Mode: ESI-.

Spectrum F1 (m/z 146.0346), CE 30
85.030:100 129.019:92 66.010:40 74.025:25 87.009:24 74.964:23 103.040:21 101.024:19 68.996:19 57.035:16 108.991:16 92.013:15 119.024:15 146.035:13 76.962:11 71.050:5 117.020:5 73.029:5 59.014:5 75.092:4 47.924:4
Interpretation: Precursor loses HCN to 119.024. Low-mass fragments fit 101.024 C4H5O3-, 87.009 C3H3O3-, 85.030 C4H5O2-, 74.025 C2H4NO2-. Commonly read as 74.025 (glycinate), though other structures fit. It comes off at 281 s.

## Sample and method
MS platform: Thermo Orbitrap Exploris 120
Run type: pooled QC
Run details: chromatography: HILIC; ACQUITY UPLC BEH Amide (150 x 2.1 mm, 1.7 μm); material: Tumor cells
Title: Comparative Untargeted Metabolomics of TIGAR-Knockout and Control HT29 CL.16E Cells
